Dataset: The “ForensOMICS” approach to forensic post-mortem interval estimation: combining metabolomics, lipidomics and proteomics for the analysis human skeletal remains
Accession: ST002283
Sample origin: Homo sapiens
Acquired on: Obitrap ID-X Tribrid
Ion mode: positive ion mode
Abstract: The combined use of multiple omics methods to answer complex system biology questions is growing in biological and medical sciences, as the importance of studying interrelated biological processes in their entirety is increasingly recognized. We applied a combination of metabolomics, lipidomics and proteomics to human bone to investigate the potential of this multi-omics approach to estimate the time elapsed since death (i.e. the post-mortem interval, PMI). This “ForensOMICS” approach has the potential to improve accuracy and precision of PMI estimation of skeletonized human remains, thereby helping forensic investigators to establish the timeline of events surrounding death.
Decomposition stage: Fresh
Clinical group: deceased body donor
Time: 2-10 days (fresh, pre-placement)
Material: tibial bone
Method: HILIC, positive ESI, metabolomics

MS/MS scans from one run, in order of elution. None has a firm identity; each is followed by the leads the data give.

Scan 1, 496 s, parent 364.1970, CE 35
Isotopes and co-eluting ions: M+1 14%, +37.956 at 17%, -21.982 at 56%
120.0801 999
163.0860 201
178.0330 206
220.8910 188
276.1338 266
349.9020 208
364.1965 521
No formula scored well. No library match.

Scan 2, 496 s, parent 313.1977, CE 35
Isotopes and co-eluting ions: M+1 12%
62.0383 54
70.0647 378 C4H8N+
70.9086 59
75.0031 58
98.0595 326 C5H8NO+
112.0865 135 C5H10N3+
115.0861 87 C5H11N2O+
124.0866 75 C6H10N3+
129.1017 294 C6H13N2O+
139.0861 64 C7H11N2O+
143.0808 86 C6H11N2O2+
165.0653 109 C8H9N2O2+
185.1027 177 C7H13N4O2+
222.1231 67 C11H16N3O2+ (loss of C2H9N3O)
236.1384 155 C12H18N3O2+ (loss of CH7N3O)
254.1489 140 C12H20N3O3+ (loss of CH5N3)
278.1602 104 C13H20N5O2+ (loss of H2O + NH3)
313.1974 999 C13H25N6O3+ (precursor)
Ion C13H25N6O3+, likely [M+H]+ of C13H24N6O3; structure open. Class: Carboxylic acids and derivatives.

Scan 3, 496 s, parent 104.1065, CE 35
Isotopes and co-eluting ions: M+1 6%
58.0648 213 C3H8N+ (loss of C2H6O)
59.0726 46
60.0805 592 C3H10N+ (loss of C2H4O)
70.9483 47
74.9198 40
78.0809 37
104.1065 999 C5H14NO+ (precursor)
Tentatively Choline, C[N+](C)(C)CCO (C5H14NO, [M]+).
Candidates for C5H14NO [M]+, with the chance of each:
  Choline, C[N+](C)(C)CCO, p=58%
  other, p=42%

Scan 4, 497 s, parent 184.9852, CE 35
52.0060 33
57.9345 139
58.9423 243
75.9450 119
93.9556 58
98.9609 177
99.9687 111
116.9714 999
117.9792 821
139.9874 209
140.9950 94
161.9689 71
Likely inorganic or metal-containing ion.

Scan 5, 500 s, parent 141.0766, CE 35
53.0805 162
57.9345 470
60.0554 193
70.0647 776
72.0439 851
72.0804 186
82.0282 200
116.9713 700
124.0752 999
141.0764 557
Best ion formula, uncertain: C5H9N4O+.

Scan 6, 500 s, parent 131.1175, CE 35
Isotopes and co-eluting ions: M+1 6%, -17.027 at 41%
55.0175 31
55.0539 47 C4H7+ (loss of C2H8N2O)
67.0539 36
68.0492 41 C4H6N+ (loss of C2H9NO)
69.0695 259 C5H9+ (loss of CH6N2O)
71.0851 99 C5H11+ (loss of CH4N2O)
72.0804 147 C4H10N+ (loss of C2H5NO)
79.0538 367
86.0596 85 C4H8NO+ (loss of C2H7N)
86.0959 30
95.0487 59
96.0802 115 C6H10N+ (loss of H2O + NH3)
97.0643 119
114.0908 999 C6H12NO+ (loss of NH3)
131.1173 89 C6H15N2O+ (precursor)
Tentatively epsilon-aminocaproamide, NCCCCCC(N)=O (C6H14N2O, [M+H]+).
Candidates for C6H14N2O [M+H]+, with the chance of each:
  epsilon-aminocaproamide, NCCCCCC(N)=O, p=56%
  other, p=44%

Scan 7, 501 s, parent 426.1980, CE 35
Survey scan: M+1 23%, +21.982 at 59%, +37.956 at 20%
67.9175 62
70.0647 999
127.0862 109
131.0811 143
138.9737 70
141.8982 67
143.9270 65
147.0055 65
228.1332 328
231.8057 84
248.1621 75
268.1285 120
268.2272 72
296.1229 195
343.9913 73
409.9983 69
No formula scored well. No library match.

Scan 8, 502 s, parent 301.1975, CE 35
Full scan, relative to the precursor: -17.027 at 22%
70.0648 416 C4H8N+
86.0596 904 C4H8NO+
86.0960 434 C5H12N+
100.0752 288 C5H10NO+
143.0809 789 C6H11N2O2+
171.0757 999 C7H11N2O3+
301.1970 859 C12H25N6O3+ (precursor)
Ion C12H25N6O3+, likely [M+H]+ of C12H24N6O3; structure open. This scan alone may not settle the call.

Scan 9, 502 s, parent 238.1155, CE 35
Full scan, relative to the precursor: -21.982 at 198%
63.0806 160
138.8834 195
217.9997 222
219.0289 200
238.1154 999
Ion formula C9H17N3NaO3+; adduct and structure open. Another ion of the same compound would help confirm this.

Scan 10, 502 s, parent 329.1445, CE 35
59.0600 567 C2H7N2+
66.9293 69
70.0647 770 C4H8N+
98.9837 999
102.8677 66
147.8562 66
155.0809 149 C7H11N2O2+
183.0757 448 C8H11N2O3+
226.1171 106 C10H16N3O3+
Best ion formula, uncertain: C13H21N4O6+. The spectrum may be mixed.
Candidates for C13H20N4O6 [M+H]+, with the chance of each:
  CC(NC(=O)C1CCCN1C(=O)CNC=O)C(=O)NCC(=O)O (in silico), p=15%
  other, p=85%

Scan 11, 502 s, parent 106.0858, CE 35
50.9142 176
70.0648 999 C4H8N+ (loss of 2 H2O)
73.9231 125
81.0189 122
88.0752 896 C4H10NO+ (loss of H2O)
102.9360 112
106.0858 431 C4H12NO2+ (precursor)
Tentatively Diethanolamine, OCCNCCO (C4H11NO2, [M+H]+).
Candidates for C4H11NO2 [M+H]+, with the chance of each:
  Diethanolamine, OCCNCCO, p=61%
  1-[hydroxy(methyl)amino]propan-2-ol, CC(O)CN(C)O, p=4%
  other, p=35%

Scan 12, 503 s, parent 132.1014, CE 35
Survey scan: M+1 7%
57.0570 34
69.0695 228 C5H9+ (loss of CH5NO2)
86.0960 999 C5H12N+ (loss of CH2O2)
Likely Isoleucine, CCC(C)C(N)C(=O)O or a close isomer (C6H13NO2, [M+H]+).
Candidates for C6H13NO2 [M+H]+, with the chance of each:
  Isoleucine, CCC(C)C(N)C(=O)O, p=83%
  other, p=17%

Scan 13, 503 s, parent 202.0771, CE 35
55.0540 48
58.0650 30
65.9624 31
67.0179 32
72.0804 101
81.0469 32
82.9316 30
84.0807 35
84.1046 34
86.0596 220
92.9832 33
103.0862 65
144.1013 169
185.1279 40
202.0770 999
No formula scored well. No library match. The spectrum may be mixed.

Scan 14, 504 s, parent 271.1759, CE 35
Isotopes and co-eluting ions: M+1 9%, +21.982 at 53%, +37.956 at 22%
70.0647 999 C4H8N+
72.0804 166 C4H10N+
116.8740 56
127.0860 574 C6H11N2O+
129.1016 295 C6H13N2O+
143.1171 414 C7H15N2O+
152.0016 57
155.0809 548 C7H11N2O2+
200.1385 78 C9H18N3O2+ (loss of C3H5NO)
204.0098 67
227.0497 70
Ion C12H23N4O3+, likely [M+H]+ of C12H22N4O3; structure open.
Candidates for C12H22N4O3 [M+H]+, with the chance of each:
  CC(C)C(NC(=O)CNC(=O)C1CCCN1)C(N)=O (in silico), p=9%
  CC(C)C(NC(=O)C1CCCN1C(=O)CN)C(N)=O (in silico), p=6%
  other, p=85%

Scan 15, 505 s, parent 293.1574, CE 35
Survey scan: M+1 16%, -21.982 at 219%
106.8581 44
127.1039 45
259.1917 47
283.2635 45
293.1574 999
Ion formula C12H22N4NaO3+; adduct and structure open. Another ion of the same compound would help confirm this.
